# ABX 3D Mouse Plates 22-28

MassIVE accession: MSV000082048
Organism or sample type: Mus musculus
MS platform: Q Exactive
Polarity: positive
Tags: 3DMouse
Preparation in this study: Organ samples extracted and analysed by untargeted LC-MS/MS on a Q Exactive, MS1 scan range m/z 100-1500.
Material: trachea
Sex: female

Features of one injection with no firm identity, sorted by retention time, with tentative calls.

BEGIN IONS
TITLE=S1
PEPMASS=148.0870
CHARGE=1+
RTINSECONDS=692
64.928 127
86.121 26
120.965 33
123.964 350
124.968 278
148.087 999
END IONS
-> Ion formula probably C8H10N3+. A better scan would help confirm this.

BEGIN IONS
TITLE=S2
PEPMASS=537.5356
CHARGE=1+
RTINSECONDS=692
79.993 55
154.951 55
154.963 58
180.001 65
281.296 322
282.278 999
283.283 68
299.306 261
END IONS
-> [M+H]+ of C34H68N2O2; a weak lead is N-[2-(hexadecanoylamino)ethyl]hexadecanamide, CCCCCCCCCCCCCCCC(=O)NCCNC(=O)CCCCCCCCCCCCCCC or something close to it. Likely class: Fatty Acyls. (p = 0.67).
Assigned peaks: 281.296 C18H37N2+; 282.278 C18H36NO+; 299.306 C18H39N2O+
Structure candidates for C34H68N2O2 [M+H]+, most likely first: N-[2-(hexadecanoylamino)ethyl]hexadecanamide, CCCCCCCCCCCCCCCC(=O)NCCNC(=O)CCCCCCCCCCCCCCC (0.67); other (0.33)

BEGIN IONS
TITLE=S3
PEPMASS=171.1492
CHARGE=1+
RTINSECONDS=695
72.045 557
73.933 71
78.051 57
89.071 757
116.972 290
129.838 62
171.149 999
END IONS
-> [M+H]+ of C9H18N2O; best candidate, uncertain: 3-Cyclohexyl-1,1-dimethylurea, CN(C)C(=O)NC1CCCCC1. (p = 0.56).
Assigned peaks: 72.045 C3H6NO+ (C6H13N lost); 89.071 C3H9N2O+ (C6H10 lost); 171.149 C9H19N2O+ precursor
Structure candidates for C9H18N2O [M+H]+, most likely first: 3-Cyclohexyl-1,1-dimethylurea, CN(C)C(=O)NC1CCCCC1 (0.56); other (0.44)

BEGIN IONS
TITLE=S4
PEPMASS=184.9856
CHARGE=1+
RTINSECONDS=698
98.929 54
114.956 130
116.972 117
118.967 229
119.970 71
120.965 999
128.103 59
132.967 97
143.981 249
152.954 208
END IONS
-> Reads as inorganic or metal-containing ion. (p = 0.80)

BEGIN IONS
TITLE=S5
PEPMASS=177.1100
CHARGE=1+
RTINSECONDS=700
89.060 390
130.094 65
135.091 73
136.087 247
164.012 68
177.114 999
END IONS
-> The ion at 89.060 would be the monomer if this is a proton-bound dimer. No formula scored well. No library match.

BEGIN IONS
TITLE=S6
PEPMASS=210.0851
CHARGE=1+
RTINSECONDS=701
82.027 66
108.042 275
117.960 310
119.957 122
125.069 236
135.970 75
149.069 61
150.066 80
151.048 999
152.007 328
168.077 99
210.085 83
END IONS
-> Ion formula probably C7H13N3NaO3+. (p = 0.77).
Assigned peaks: 82.027 C2H5NNaO+ (C5H8N2O2 lost); 108.042 C4H7NNaO+ (C3H6N2O2 lost); 125.069 C4H10N2NaO+ (C3H3NO2 lost); 149.069 C6H10N2NaO+ (CH3NO2 lost); 150.066 C7H8N3O+ (H5NaO2 lost); 151.048 C5H8N2NaO2+ (C2H5NO lost); 152.007 C3H3N3NaO3+ (C4H10 lost); 168.077 C7H10N3O2+ (H3NaO lost); 210.085 C7H13N3NaO3+ precursor
Structure candidates for C7H13N3O3 [M+Na]+, most likely first: CC(=O)NC(=O)NC(C)NC(C)=O (in silico) (0.17); other (0.83)

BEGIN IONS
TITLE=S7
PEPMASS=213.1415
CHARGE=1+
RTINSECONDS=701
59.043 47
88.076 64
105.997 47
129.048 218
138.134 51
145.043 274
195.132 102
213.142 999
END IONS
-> Neutral losses: H2O to 195.132. No formula scored well. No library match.

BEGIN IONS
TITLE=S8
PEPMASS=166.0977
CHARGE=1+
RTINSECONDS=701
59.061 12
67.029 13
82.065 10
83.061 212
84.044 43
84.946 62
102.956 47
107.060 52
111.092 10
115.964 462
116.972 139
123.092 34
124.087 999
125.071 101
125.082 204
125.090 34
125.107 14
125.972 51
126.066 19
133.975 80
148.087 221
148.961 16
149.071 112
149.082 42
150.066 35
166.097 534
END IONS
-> Likely formula C8H11N3O ([M+H]+, ion C8H12N3O+). (p = 0.79).
Assigned peaks: 83.061 C4H7N2+ (C4H5NO lost); 84.044 C4H6NO+ (C4H6N2 lost); 107.060 C6H7N2+ (C2H5NO lost); 124.087 C6H10N3+ (C2H2O lost); 125.071 C6H9N2O+ (C2H3N lost); 148.087 C8H10N3+ (H2O lost); 149.071 C8H9N2O+ (NH3 lost); 166.097 C8H12N3O+ precursor

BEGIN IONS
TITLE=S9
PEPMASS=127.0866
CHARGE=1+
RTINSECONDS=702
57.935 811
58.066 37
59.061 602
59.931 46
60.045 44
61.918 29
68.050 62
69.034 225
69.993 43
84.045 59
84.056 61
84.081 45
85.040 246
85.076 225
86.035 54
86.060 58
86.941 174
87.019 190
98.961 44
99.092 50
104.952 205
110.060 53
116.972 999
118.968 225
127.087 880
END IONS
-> Likely formula C6H10N2O ([M+H]+, ion C6H11N2O+).

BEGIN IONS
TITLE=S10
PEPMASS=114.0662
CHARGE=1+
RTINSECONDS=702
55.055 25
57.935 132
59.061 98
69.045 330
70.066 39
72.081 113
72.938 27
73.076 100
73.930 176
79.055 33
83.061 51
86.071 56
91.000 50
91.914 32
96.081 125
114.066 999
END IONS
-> Likely formula C4H7N3O ([M+H]+, ion C4H8N3O+).

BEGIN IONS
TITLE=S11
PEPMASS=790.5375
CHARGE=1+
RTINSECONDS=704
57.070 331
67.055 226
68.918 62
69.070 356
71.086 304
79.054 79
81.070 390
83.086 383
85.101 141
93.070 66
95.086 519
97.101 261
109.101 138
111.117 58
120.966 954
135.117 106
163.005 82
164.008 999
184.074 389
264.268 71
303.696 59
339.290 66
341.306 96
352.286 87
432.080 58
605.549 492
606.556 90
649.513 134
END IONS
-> Ion formula probably C43H78NNaO8P+. Likely class: Glycerophospholipids. This ion alone may not settle the call. (p = 0.87).
Assigned peaks: 57.070 C4H9+; 67.055 C5H7+; 69.070 C5H9+; 71.086 C5H11+; 79.054 C6H7+; 81.070 C6H9+; 83.086 C6H11+; 85.101 C6H13+; 93.070 C7H9+; 95.086 C7H11+; 97.101 C7H13+; 109.101 C8H13+; 111.117 C8H15+; 135.117 C10H15+; 164.008 C2H8NNaO4P+; 264.268 C18H34N+; 339.290 C21H39O3+; 341.306 C21H41O3+; 352.286 C21H38NO3+

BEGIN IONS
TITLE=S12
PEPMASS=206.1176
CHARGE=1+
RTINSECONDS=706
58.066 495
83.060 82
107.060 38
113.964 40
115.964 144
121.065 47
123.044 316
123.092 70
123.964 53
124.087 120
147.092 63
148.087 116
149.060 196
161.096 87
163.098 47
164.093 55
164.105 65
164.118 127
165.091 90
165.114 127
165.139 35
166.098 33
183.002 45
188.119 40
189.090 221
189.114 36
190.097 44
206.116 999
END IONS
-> Neutral losses: CH3NO to 161.096. Low-mass fragments fit 164.118 C9H14N3+, 148.087 C8H10N3+, 147.092 C9H11N2+, 123.044 C7H7O2+, 121.065 C8H9O+, 83.060 C4H7N2+, 58.066 C3H8N+. No formula scored well. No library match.

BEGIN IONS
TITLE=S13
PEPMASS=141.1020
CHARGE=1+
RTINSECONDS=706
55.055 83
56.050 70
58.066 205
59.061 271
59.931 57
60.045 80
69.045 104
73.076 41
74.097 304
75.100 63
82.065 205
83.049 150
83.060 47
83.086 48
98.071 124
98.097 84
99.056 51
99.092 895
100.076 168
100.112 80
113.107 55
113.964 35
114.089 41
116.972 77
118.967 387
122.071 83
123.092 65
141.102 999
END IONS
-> Likely formula C7H12N2O ([M+H]+, ion C7H13N2O+). (p = 0.90).
Assigned peaks: 55.055 C4H7+ (C3H6N2O lost); 56.050 C3H6N+ (C4H7NO lost); 58.066 C3H8N+ (C4H5NO lost); 59.061 C2H7N2+ (C5H6O lost); 60.045 C2H6NO+ (C5H7N lost); 69.045 C3H5N2+ (C4H8O lost); 73.076 C3H9N2+ (C4H4O lost); 74.097 C4H12N+ (C3HNO lost); 82.065 C5H8N+ (C2H5NO lost); 83.049 C5H7O+ (C2H6N2 lost); 83.060 C4H7N2+ (C3H6O lost); 83.086 C6H11+ (CH2N2O lost); 98.097 C6H12N+ (HNCO lost); 99.056 C4H7N2O+ (C3H6 lost); 99.092 C5H11N2+ (C2H2O lost); 100.076 C5H10NO+ (C2H3N lost); 113.107 C6H13N2+ (CO lost); 123.092 C7H11N2+ (H2O lost); 141.102 C7H13N2O+ precursor

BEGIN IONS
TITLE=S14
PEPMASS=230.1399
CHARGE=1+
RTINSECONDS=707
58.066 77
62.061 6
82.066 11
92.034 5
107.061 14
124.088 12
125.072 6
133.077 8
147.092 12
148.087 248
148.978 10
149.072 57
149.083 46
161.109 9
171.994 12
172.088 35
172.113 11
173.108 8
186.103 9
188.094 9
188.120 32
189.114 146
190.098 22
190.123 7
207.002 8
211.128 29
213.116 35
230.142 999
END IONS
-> Ion formula probably C12H16N5+. (p = 0.56).
Assigned peaks: 58.066 C3H8N+ (C9H8N4 lost); 82.066 C5H8N+ (C7H8N4 lost); 107.061 C6H7N2+ (C6H9N3 lost); 124.088 C6H10N3+ (C6H6N2 lost); 147.092 C9H11N2+ (C3H5N3 lost); 148.087 C8H10N3+ (C4H6N2 lost); 149.083 C7H9N4+ (C5H7N lost); 189.114 C10H13N4+ (C2H3N lost); 230.142 C12H16N5+ precursor

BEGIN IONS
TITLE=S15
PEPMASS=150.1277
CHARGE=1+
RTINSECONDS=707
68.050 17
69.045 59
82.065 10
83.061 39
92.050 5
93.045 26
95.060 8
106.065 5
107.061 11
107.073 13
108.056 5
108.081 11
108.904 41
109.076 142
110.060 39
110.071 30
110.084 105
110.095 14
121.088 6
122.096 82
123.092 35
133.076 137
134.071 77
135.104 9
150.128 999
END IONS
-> The ion is C10H16N+.

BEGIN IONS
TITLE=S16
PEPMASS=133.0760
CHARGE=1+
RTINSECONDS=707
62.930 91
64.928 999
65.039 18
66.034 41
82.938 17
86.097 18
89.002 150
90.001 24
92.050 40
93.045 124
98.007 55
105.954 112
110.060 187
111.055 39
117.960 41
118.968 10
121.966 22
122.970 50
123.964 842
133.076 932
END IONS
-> Ion formula probably C8H9N2+. This spectrum alone may not be enough to confirm it. Much of the strong signal is not assigned to this ion.

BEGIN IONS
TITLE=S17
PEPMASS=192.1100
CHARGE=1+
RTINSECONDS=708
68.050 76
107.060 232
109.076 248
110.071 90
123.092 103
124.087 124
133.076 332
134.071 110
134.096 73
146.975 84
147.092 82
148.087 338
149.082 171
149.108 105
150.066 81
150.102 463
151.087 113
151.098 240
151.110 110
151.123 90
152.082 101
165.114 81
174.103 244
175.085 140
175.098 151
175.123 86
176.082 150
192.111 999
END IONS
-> Neutral losses: NH3 to 175.085. Low-mass fragments fit 150.102 C8H12N3+, 148.087 C8H10N3+, 134.071 C7H8N3+, 123.092 C7H11N2+, 110.071 C5H8N3+, 109.076 C6H9N2+, 68.050 C4H6N+. Tentative formulas, best first: C8H15N3NaO+ 0.19. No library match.

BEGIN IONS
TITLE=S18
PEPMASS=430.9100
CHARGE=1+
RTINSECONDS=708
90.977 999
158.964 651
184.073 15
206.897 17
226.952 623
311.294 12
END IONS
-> Reads as inorganic or metal-containing ion. (p = 0.80)

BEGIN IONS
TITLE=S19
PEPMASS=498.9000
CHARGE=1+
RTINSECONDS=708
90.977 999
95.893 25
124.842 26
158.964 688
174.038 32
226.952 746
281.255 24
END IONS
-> Probably not a sample metabolite as such: salt cluster ion, C7H3O10F6Na6+. (p = 0.96)
